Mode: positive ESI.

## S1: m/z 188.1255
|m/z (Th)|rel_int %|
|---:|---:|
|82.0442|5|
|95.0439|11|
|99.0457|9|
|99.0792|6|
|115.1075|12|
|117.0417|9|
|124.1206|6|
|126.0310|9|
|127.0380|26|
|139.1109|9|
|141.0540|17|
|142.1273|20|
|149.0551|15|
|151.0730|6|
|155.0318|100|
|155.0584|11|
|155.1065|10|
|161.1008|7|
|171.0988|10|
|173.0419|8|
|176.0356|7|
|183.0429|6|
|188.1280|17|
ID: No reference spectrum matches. No confident formula. Precursor loses NH3 to 171.0988. It comes off at 1.6 min.

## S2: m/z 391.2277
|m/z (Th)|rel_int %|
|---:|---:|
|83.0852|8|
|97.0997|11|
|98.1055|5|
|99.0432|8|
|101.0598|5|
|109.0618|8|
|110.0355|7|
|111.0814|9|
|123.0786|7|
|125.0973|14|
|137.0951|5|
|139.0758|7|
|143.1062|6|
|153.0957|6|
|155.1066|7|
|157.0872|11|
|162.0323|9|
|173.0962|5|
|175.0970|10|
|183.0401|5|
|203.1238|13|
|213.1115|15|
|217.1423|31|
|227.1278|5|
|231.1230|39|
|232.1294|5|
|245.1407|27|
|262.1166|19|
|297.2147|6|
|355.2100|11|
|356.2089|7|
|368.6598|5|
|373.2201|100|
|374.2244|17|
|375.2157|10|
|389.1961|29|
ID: Tentative composition C20H33F2O5+. A better scan would help confirm this. It comes off at 3.8 min.

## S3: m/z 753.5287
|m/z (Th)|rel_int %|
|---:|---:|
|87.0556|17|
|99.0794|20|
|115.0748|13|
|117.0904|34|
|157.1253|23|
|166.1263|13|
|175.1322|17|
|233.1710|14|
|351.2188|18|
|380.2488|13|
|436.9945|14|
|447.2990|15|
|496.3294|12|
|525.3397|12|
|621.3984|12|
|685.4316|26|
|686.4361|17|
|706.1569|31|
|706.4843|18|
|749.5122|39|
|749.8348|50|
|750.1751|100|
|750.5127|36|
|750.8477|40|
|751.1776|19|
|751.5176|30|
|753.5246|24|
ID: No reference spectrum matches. No confident formula. Low-mass fragments fit 115.0748 C6H11O2+, 87.0556 C3H7N2O+. It comes off at 10.1 min.

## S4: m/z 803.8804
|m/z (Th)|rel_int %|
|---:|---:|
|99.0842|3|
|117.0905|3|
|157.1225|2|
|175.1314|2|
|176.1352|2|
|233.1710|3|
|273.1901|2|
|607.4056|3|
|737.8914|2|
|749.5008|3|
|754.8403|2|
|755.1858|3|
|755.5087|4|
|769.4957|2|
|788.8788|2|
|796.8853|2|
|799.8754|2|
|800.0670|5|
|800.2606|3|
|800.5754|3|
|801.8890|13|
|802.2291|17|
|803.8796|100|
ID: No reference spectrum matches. No confident formula. Low-mass fragments fit 157.1225 C9H17O2+, 117.0905 C6H13O2+. It comes off at 10.2 min.
